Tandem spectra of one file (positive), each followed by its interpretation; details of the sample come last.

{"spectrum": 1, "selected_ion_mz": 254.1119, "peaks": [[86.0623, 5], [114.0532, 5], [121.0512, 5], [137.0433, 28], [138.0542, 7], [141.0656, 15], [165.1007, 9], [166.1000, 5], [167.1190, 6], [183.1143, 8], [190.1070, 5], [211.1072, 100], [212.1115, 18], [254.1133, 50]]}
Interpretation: Tentative formulas, best first: C11H16N3O4+ (60% of fragment height). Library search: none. RT = 0.7 min

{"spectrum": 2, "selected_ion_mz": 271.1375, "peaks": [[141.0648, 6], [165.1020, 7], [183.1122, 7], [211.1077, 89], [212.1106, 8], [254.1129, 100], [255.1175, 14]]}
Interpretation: Tentative formulas, best first: C11H19N4O4+ (66% of fragment height). Top candidate: [M+H]+ of C11H18N4O4. If C11H19N4O4+: fragment formulas: 254.1129 C11H16N3O4+, 211.1077 C10H15N2O3+, 183.1122 C9H15N2O2+, 165.1020 C9H13N2O+, 141.0648 C6H9N2O2+. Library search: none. RT = 0.7 min

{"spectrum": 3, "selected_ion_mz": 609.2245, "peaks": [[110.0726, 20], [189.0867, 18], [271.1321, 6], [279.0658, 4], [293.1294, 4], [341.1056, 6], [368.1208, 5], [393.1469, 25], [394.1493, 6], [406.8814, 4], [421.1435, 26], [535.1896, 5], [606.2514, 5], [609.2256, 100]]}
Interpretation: Tentative formulas, best first: C23H37N4O15+ (84% of fragment height). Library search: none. RT = 0.7 min

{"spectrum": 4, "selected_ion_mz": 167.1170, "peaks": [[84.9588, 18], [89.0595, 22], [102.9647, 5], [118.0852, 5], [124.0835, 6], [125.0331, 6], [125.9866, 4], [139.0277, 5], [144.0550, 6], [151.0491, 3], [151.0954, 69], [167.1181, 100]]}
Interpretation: Formula: undetermined. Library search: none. RT = 0.8 min

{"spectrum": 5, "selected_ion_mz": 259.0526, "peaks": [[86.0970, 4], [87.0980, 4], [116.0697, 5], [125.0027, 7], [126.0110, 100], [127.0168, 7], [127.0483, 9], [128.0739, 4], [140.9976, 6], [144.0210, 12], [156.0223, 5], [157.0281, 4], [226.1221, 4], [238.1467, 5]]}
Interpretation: Tentative formulas, best first: C10H12FN2O3S+ (78% of fragment height). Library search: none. RT = 0.8 min

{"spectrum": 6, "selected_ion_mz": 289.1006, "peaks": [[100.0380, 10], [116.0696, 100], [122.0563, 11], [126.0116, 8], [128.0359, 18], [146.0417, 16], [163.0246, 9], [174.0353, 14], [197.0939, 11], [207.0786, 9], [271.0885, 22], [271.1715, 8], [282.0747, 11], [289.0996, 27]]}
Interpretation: Losses from the precursor: H2O to 271.0885. Tentative formulas, best first: C15H17N2O2S+ (54% of fragment height). Top candidate: [M+H]+ of C15H16N2O2S. If C15H17N2O2S+: peaks explained: 271.0885 C15H15N2OS+, 207.0786 C15H11O+, 197.0939 C14H13O+, 174.0353 C10H8NS+, 116.0696 C5H10NO2+, 100.0380 C4H6NO2+. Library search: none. RT = 1.0 min

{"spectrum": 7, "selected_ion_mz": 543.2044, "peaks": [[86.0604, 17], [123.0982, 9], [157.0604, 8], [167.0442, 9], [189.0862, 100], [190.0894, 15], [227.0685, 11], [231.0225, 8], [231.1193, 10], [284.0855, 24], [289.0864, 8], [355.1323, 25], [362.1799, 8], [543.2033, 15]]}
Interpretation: By mass alone: 86.0604 C4H8NO+. Formula: undetermined. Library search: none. RT = 1.0 min

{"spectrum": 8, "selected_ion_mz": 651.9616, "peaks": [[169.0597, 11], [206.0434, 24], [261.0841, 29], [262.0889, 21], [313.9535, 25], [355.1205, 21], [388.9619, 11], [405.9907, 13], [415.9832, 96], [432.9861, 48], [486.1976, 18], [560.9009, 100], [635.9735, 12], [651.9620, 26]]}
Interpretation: Formula: undetermined. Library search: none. RT = 1.1 min

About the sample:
Organism or sample type: Homo sapiens
Acquired on: maXis impact HD
Study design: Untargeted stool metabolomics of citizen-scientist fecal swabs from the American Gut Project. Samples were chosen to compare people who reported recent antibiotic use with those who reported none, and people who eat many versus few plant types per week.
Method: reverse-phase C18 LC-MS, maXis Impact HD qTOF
Material: stool (fecal swab)
Extract: 90% ethanol-water
Title: American Gut Phase 1 - Metabolomics
Accession: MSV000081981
